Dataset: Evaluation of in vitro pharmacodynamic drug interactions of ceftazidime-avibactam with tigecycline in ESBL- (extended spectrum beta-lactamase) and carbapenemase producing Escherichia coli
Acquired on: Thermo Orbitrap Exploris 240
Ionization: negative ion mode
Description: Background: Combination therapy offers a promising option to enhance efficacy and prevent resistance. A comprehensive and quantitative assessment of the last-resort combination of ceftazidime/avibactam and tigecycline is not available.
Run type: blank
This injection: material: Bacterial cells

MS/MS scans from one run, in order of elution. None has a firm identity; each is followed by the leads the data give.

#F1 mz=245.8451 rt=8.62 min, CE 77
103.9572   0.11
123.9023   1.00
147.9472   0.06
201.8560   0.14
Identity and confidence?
Reads as inorganic or metal-containing ion. Estimated probability 0.80.

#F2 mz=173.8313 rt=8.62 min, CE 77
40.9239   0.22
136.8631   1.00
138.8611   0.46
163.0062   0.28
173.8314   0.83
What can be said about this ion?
Reads as inorganic or metal-containing ion. Estimated probability 0.65.

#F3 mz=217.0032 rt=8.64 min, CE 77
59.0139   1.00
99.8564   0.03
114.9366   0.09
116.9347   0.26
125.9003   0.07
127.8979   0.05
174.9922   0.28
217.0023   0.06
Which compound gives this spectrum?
Precursor loses C2H2O to 174.9922. Tentative formulas, best first: C4H11O6P2-, score 0.30. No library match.

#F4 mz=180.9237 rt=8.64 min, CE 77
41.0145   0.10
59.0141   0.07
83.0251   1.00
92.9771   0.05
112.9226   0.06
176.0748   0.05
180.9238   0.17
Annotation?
No confident formula. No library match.

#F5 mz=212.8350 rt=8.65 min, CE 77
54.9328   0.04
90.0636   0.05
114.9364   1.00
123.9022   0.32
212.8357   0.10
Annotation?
Reads as inorganic or metal-containing ion. Estimated probability 0.65.

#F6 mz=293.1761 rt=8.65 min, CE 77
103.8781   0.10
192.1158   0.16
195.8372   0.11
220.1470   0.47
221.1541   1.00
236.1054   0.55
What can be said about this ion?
Tentative formulas, best first: C17H25O4-, score 0.72. The first would be C15H22O2 as [M+CH3COO]-. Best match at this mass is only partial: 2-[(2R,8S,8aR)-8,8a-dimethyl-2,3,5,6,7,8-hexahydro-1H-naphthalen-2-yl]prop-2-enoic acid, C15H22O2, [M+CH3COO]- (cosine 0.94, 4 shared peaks).

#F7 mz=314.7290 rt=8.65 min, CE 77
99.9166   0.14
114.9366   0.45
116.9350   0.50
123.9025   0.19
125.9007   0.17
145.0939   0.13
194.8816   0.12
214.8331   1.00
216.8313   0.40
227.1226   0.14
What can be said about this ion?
Reads as inorganic or metal-containing ion. Estimated probability 0.80.

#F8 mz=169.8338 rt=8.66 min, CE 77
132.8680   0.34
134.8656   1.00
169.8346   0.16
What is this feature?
Reads as inorganic or metal-containing ion. Estimated probability 0.65.
